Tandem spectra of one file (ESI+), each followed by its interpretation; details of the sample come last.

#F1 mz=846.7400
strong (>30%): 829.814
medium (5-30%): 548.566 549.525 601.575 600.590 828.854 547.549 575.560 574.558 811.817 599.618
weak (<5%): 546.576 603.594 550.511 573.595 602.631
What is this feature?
Tentative composition C53H98NO6+. The selected precursor is its M+2 isotope peak. Retention time: 26.8 min.

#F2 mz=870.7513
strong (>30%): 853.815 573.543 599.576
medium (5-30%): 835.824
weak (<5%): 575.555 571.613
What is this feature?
Ion formula C55H100NO6+; adduct and structure open. A better scan would help confirm this. Much of the strong signal is not assigned to this ion. Retention time: 26.8 min.

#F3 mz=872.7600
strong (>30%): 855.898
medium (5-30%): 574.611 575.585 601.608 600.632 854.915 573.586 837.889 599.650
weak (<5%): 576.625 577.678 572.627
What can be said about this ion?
Tentative composition C55H100NO6+. The selected precursor is its M+2 isotope peak. Retention time: 26.8 min.

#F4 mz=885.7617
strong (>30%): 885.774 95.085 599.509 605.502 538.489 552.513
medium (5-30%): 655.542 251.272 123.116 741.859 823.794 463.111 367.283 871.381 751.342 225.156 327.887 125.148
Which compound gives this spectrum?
Tentative composition C55H101N2O6+. This ion alone may not settle the call. Retention time: 26.9 min.

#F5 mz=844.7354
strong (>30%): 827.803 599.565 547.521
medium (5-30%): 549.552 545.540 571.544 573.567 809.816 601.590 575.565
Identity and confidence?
Tentative composition C53H98NO6+. Retention time: 26.9 min.

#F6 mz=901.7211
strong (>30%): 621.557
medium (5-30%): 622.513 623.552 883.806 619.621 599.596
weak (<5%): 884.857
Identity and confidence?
Tentative composition C57H98NaO6+. Retention time: 26.9 min.
Peak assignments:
  599.596 = C38H79O4+

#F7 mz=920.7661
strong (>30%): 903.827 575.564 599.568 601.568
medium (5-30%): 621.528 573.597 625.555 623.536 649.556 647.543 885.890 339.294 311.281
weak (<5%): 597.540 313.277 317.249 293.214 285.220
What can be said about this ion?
Tentative composition C59H102NO6+. Retention time: 26.9 min.

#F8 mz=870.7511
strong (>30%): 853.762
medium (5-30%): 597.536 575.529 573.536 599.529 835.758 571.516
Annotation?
Ion formula C55H100NO6+; adduct and structure open. A better scan would help confirm this. Much of the strong signal is not assigned to this ion. Retention time: 27.0 min.

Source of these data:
MS platform: LTQ Velos ETD
Method: LC-MS/MS lipidomics positive mode
Run type: pooled QC
Title: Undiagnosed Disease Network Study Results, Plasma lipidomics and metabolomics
